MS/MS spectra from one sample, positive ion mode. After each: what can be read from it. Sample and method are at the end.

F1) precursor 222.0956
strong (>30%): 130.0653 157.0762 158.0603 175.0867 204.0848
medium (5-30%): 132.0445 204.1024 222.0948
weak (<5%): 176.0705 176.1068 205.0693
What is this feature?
Tentatively Oxindolylalanine, NC(CC1C(=O)Nc2ccccc21)C(=O)O (C11H12N2O3, [M+H]+). The selected precursor is its M+1 isotope peak. (p = 0.59). Observed at 1.1 min.

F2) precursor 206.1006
strong (>30%): 146.0602 189.0741 [C12H13S+]
medium (5-30%): 118.0651 [C8H8N+] 144.0809 [C10H10N+] 159.0918
weak (<5%): 132.0809 [C9H10N+] 156.0655 171.0637
Which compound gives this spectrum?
Likely formula C12H15NS ([M+H]+, ion C12H16NS+). (p = 0.75). Observed at 1.2 min.

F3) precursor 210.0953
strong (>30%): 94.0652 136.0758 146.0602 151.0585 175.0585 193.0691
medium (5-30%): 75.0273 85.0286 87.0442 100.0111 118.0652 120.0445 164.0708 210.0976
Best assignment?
[M+H]+ of C10H12N2O3: Kynurenine, Nc1ccccc1C(=O)CC(N)C(=O)O. The selected precursor is its M+1 isotope peak. (p = 0.93). Observed at 1.6 min.

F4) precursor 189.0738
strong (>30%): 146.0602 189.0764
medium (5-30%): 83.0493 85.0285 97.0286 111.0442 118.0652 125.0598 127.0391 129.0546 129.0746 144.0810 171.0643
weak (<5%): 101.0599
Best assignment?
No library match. No confident formula. Low-mass fragments fit 129.0546 C6H9O3+. Observed at 1.7 min.

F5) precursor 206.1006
strong (>30%): 146.0602 189.0741 [C12H13S+]
medium (5-30%): 76.0760 118.0652 [C8H8N+] 144.0809 [C10H10N+] 159.0918
weak (<5%): 132.0810 [C9H10N+] 171.0638 188.1283
Identity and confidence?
Likely formula C12H15NS ([M+H]+, ion C12H16NS+). (p = 0.75). Observed at 2.0 min.

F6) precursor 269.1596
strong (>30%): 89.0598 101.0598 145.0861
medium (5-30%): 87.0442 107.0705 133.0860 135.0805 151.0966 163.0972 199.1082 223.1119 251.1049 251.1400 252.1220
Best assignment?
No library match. Tentative formulas, best first: C11H25O7+ 0.31. Low-mass fragments fit 133.0860 C6H13O3+, 107.0705 C4H11O3+, 89.0598 C4H9O2+. Observed at 2.2 min.

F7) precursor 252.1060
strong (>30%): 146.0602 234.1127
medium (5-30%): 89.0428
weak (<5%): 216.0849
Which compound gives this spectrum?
Likely formula C12H14N2O4 ([M+H]+, ion C12H15N2O4+). The selected precursor is its M+1 isotope peak. (p = 0.70). Observed at 2.3 min.

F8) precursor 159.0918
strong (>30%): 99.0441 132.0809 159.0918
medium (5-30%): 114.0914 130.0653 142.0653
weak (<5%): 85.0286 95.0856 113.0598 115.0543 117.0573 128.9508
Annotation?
Composition C10H11N2+; not identified further. Observed at 2.6 min.

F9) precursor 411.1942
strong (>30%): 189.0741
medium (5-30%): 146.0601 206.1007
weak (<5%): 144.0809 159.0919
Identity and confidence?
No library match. No confident formula. Observed at 2.6 min.

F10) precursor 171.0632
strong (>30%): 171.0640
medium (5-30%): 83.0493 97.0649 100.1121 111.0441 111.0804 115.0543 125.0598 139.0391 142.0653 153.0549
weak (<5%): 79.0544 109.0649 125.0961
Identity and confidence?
Tentative composition C6H12NaO4+. A better scan would help confirm this. Observed at 2.6 min.

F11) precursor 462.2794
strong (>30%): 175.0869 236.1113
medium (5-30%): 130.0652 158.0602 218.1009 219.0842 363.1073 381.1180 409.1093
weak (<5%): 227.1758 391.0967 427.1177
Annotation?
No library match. Tentative formulas, best first: C25H40N3O3S+ 0.24. Low-mass fragments fit 130.0652 C9H8N+. Observed at 2.8 min.

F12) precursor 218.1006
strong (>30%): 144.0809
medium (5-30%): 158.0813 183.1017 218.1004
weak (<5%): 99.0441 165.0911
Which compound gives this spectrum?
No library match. Tentative formulas, best first: C13H16NS+ 0.22. Low-mass fragments fit 158.0813 C7H12NO3+, 144.0809 C10H10N+. Observed at 3.2 min.

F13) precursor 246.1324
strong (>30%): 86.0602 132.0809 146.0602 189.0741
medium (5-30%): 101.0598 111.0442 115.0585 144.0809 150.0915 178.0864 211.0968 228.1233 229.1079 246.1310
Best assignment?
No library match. No confident formula. Low-mass fragments fit 144.0809 C10H10N+, 132.0809 C9H10N+, 111.0442 C6H7O2+, 101.0598 C5H9O2+, 86.0602 C4H8NO+. Observed at 3.6 min.

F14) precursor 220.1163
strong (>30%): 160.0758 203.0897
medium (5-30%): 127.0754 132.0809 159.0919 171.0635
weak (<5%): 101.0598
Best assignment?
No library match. No confident formula. Losses from the precursor: NH3 to 203.0897. Low-mass fragments fit 132.0809 C9H10N+, 127.0754 C7H11O2+. Observed at 3.6 min.

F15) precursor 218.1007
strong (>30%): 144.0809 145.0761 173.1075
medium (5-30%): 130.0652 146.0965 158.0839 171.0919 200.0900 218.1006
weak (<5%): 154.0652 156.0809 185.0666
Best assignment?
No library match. No confident formula. Low-mass fragments fit 146.0965 C10H12N+, 144.0809 C10H10N+, 130.0652 C9H8N+. Observed at 3.8 min.

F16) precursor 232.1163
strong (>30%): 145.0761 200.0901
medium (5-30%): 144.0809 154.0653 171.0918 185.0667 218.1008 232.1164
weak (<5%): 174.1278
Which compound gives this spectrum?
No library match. No confident formula. Losses from the precursor: CH4O to 200.0901. Low-mass fragments fit 144.0809 C10H10N+. Observed at 4.7 min.

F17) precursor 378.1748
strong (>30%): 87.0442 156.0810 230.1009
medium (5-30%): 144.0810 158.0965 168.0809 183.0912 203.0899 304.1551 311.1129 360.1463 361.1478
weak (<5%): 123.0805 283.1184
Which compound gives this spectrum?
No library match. Tentative formulas, best first: C20H28NO4S+ 0.12. Low-mass fragments fit 158.0965 C11H12N+, 156.0810 C11H10N+, 144.0810 C10H10N+, 87.0442 C4H7O2+. Observed at 5.0 min.

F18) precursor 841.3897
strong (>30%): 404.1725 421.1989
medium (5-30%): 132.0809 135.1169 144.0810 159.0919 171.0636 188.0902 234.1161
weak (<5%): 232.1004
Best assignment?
Possibly a dimer of the ion at 421.1989. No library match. No confident formula. Low-mass fragments fit 159.0919 C10H11N2+, 144.0810 C10H10N+, 135.1169 C10H15+, 132.0809 C9H10N+. Observed at 6.0 min.

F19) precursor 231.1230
strong (>30%): 121.1011 [C9H13+] 128.0467 149.0960 [C10H13O+] 167.1065 [C10H15O2+] 214.1072
medium (5-30%): 82.0414 83.0492 [C5H7O+] 110.0362 [C6H6O2+•] 111.0440 [C6H7O2+] 123.1167 [C9H15+] 139.0752 [C8H11O2+] 165.0910 [C10H13O2+] 166.0988 [C10H14O2+•] 167.0703 [C9H11O3+]
Which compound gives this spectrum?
Tentative composition C11H19O5+. (p = 0.82). Observed at 6.4 min.

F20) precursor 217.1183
strong (>30%): 97.0285 [C5H5O2+] 113.0234 [C5H5O3+] 153.0912
medium (5-30%): 99.0805 [C6H11O+] 107.0856 [C8H11+] 109.1013 [C8H13+] 111.0442 [C6H7O2+] 121.1013 125.0962 [C8H13O+] 157.1013 182.0812 [C9H12NO3+] 200.0918 [C9H14NO4+] 217.1205 [C9H17N2O4+ precursor]
weak (<5%): 151.0755
Best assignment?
Likely formula C9H13NO4 ([M+NH4]+, ion C9H17N2O4+). (p = 0.97). Observed at 6.5 min.

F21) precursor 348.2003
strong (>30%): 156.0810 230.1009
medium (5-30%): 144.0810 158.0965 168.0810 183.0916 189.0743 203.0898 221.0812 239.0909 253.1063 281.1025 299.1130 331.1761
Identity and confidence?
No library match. Tentative formulas, best first: C20H30NO2S+ 0.21. Low-mass fragments fit 158.0965 C11H12N+, 156.0810 C11H10N+, 144.0810 C10H10N+. Observed at 6.5 min.

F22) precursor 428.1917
strong (>30%): 117.0547 [C5H9O3+] 287.1281 [C17H19O4+] 315.1227 [C18H19O5+] 315.1594 [C19H23O4+] 333.1333 [C18H21O6+] 347.1859 361.1276 [C19H21O7+] 361.1656 365.1594 [C19H25O7+] 375.1808 379.1386 [C19H23O8+] 393.1529 393.1924 411.1570
Annotation?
Composition C20H30NO9+; not identified further. (p = 0.99). Observed at 6.8 min.

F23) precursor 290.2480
strong (>30%): 138.1278 [C9H16N+] 290.2480 [C19H32NO+ precursor]
medium (5-30%): 209.0810 241.1072
weak (<5%): 107.0856 [C8H11+] 135.0806 [C9H11O+] 137.0962 153.0911 163.0756 181.0860 195.1018 213.1121 223.0969
Annotation?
Tentative composition C19H32NO+. A better scan would help confirm this. (p = 0.86). Observed at 6.9 min.

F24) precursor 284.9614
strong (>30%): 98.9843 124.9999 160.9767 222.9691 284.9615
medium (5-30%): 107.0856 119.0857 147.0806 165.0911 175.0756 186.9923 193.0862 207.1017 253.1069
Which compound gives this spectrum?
[M+H]+ of C6H12Cl3O4P; a weak lead is Tris(2-chloroethyl) phosphate, O=P(OCCCl)(OCCCl)OCCCl or something close to it. A better scan would help confirm this. (p = 0.52). Observed at 7.5 min.
Chance of each structure for C6H12Cl3O4P [M+H]+: Tris(2-chloroethyl) phosphate, O=P(OCCCl)(OCCCl)OCCCl (0.16); not listed (0.84)

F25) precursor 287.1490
strong (>30%): 98.9842 103.0391 [C4H7O3+] 107.0856 [C8H11+] 124.9999 125.0962 [C8H13O+] 149.0963 [C10H13O+] 153.0911 [C9H13O2+] 155.0705 [C8H11O3+] 160.9767 177.0912 [C11H13O2+] 185.1174 [C10H17O3+] 195.1017 [C11H15O3+] 209.1171 [C12H17O3+] 224.9662
Identity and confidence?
Likely formula C14H22O6 ([M+H]+, ion C14H23O6+). (p = 0.84). Observed at 7.5 min.

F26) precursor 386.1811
strong (>30%): 193.1420 194.1449 206.1542 [C13H20NO+] 224.1648 [C13H22NO2+]
medium (5-30%): 119.0493 [C8H7O+] 120.0526 121.0555 164.1072 [C10H14NO+] 192.1385 [C12H18NO+] 195.1474 294.1703 [C16H24NO4+]
weak (<5%): 103.0391 [C4H7O3+] 337.1645 351.1800
Annotation?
Tentative composition C18H28NO8+. (p = 0.54). Observed at 7.9 min.

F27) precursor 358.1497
strong (>30%): 177.0912 [C11H13O2+] 189.0547 [C11H9O3+] 217.0498 221.0811 [C12H13O4+] 235.0603 249.0760 [C13H13O5+] 281.1023 [C14H17O6+]
medium (5-30%): 145.0649 [C10H9O+] 205.0861 [C12H13O3+] 267.0866 [C13H15O6+] 309.0977 [C15H17O7+]
weak (<5%): 105.0700 133.1013 173.0600 [C11H9O2+]
Identity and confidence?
Likely formula C16H20O8 ([M+NH4]+, ion C16H24NO8+). (p = 0.99). Observed at 8.0 min.
Chance of each structure for C16H20O8 [M+NH4]+: COC(=O)C1C2C=CC(C1C(=O)OC)C(C(=O)OC)C2C(=O)OC (0.10); not listed (0.90)

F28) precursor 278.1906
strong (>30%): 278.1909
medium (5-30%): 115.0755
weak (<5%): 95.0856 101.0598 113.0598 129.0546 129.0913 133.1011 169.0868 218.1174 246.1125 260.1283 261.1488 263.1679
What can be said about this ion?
Composition C20H24N+; not identified further. A better scan would help confirm this. Observed at 8.0 min.

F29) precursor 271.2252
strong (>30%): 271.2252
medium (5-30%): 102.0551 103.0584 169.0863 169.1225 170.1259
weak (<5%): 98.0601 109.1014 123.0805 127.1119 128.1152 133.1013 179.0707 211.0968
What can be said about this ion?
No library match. No confident formula. Low-mass fragments fit 169.1225 C10H17O2+, 127.1119 C8H15O+, 109.1014 C8H13+. Observed at 8.4 min.

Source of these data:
Source given for the study: environmental samples
Acquired on: Q Exactive
Study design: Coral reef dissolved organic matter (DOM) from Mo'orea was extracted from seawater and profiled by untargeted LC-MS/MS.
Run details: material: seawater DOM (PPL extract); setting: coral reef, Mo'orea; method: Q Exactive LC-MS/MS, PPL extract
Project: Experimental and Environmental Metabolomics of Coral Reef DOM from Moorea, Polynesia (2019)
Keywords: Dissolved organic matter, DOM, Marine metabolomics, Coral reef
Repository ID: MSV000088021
